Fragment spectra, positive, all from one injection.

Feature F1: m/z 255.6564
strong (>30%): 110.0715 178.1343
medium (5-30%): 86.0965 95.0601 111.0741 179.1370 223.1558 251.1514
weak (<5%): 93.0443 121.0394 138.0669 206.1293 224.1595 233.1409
No formula scored well. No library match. tR 3.3 min.

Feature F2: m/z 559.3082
strong (>30%): 129.1028 [C6H13N2O+] 155.0825 [C7H11N2O2+] 254.1500 [C12H20N3O3+]
medium (5-30%): 120.0826 127.0500 [C5H7N2O2+] 136.0766 [C8H10NO+] 173.0572 [C7H5N6+] 198.1245 [C9H16N3O2+] 216.1338 [C9H18N3O3+] 226.1547 [C11H20N3O2+] 255.1541 367.2362 484.2459 559.3086 [C24H43N6O9+ precursor]
Ion C24H43N6O9+, likely [M+H]+ of C24H42N6O9; structure open. (p = 0.85). tR 3.2 min.
Possible structures for C24H42N6O9 [M+H]+ (probability): CC(C)CC(NC(=O)C(NC(=O)CNC(=O)C1CCCN1)C(C)C)C(=O)NC(CO)C(=O)NC(CO)C(=O)O (0.14); CCC(C)C(NC(=O)C(NC(=O)CNC(=O)C1CCCN1)C(C)C)C(=O)NC(CO)C(=O)NC(CO)C(=O)O (in silico) (0.03); something else (0.83)

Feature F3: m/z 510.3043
strong (>30%): 110.0712 [C5H8N3+] 223.1565 251.1511 [C12H19N4O2+]
medium (5-30%): 138.0668 [C6H8N3O+] 171.1128 [C8H15N2O2+] 178.1349 206.1307 224.1598 252.1539 290.1627 308.1732 393.2623 [C19H33N6O3+] 421.2586 510.3051 [C23H40N7O6+ precursor]
Tentatively CC(C)CC(NC(=O)CNC(=O)C(CC(C)C)NC(=O)C(N)Cc1cnc[nH]1)C(=O)NC(C)C(=O)O or a related isomer (C23H39N7O6, [M+H]+). (p = 0.52). tR 3.3 min.
Possible structures for C23H39N7O6 [M+H]+ (probability): CC(C)CC(NC(=O)CNC(=O)C(CC(C)C)NC(=O)C(N)Cc1cnc[nH]1)C(=O)NC(C)C(=O)O (0.32); CCC(C)C(NC(=O)C(N)Cc1cnc[nH]1)C(=O)NCC(=O)NC(CC(C)C)C(=O)NC(C)C(=O)O (in silico) (0.03); something else (0.65)

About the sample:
Source: Homo sapiens
Instrument: maXis
Study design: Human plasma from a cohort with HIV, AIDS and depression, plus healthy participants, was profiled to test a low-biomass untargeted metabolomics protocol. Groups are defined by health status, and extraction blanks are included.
Extract: ethanol-water (9:1)
Clinical group: HIV infection
Method: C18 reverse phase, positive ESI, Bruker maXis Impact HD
Material: blood plasma
Project: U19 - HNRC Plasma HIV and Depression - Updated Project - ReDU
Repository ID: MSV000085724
